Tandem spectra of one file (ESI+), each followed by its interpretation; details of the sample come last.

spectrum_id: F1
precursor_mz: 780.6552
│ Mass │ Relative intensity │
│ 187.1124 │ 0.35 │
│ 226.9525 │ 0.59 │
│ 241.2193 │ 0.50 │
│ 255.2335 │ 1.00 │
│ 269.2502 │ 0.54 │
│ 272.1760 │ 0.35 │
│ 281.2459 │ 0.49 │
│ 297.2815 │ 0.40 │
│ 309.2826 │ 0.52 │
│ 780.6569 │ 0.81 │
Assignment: No formula scored well. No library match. Elutes at 9.7 min.

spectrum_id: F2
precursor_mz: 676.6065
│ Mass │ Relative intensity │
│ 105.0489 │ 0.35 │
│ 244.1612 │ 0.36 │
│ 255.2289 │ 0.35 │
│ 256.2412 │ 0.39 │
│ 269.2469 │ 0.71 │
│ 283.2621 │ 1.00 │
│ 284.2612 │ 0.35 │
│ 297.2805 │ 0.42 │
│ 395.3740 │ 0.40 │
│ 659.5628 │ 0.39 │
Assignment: No formula scored well. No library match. Elutes at 9.7 min.

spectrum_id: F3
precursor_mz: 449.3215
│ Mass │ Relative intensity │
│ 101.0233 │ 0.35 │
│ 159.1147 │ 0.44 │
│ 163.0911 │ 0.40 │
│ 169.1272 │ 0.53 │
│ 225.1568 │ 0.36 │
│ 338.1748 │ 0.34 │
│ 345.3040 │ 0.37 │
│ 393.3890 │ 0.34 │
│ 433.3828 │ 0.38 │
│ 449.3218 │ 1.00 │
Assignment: Low-mass fragments fit 101.0233 C4H5O3+. No formula scored well. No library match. Elutes at 8.2 min.

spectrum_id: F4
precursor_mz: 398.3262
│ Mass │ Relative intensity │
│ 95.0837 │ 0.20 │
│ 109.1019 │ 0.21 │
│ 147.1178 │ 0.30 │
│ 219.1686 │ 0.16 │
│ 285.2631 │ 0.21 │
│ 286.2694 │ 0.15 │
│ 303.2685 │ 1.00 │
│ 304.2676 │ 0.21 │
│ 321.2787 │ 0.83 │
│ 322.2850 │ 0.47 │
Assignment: Ion formula probably C23H44NO4+. Confidence 0.76. Elutes at 7.7 min.
Annotated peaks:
109.1019 = C8H13+
147.1178 = C11H15+
303.2685 = C21H35O+ (loss of C2H9NO3)
321.2787 = C21H37O2+ (loss of C2H7NO2)
Ranked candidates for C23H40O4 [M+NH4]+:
0.18 Persin, CCCCCC=CCC=CCCCCCCCC(=O)CC(O)COC(C)=O
0.82 none of these

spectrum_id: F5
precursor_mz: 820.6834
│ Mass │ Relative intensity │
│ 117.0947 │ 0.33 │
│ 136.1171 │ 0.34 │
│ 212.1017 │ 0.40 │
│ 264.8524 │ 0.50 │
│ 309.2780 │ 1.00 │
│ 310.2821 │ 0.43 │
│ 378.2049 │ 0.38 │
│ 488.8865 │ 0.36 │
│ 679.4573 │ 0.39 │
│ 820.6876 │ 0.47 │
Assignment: No formula scored well. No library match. Elutes at 9.3 min.

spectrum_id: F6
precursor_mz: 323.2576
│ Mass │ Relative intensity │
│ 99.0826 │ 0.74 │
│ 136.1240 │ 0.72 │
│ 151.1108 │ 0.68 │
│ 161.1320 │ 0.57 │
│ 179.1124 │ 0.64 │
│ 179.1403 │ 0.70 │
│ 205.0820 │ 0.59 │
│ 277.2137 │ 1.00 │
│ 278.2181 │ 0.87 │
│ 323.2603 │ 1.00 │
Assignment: Ion formula probably C20H35O3+. Much of the strong signal is not assigned to this ion. Elutes at 7.5 min.

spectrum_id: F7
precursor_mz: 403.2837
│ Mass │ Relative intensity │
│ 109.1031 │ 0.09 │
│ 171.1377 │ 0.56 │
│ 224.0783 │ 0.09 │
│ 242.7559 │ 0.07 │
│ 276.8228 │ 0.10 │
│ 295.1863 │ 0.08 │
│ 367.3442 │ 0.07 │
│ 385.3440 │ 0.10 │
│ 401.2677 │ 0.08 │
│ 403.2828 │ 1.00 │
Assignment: Ion formula probably C23H40NaO4+. Another ion of the same compound would help confirm this. Elutes at 7.7 min.

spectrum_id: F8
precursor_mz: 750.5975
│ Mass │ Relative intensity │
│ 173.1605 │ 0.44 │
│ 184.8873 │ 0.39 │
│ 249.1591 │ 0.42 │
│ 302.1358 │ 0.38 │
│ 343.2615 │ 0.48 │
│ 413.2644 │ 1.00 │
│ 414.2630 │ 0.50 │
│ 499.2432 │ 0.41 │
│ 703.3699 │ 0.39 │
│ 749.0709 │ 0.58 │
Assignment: No formula scored well. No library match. Elutes at 8.7 min.

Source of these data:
Organism or sample type: Homo sapiens
Acquired on: maXis
Treatment: personal products resumed
Clinical group: healthy
Material: skin swab, Foot
Time: week 9
Method: C18 positive ESI, maXis Q-TOF
Title: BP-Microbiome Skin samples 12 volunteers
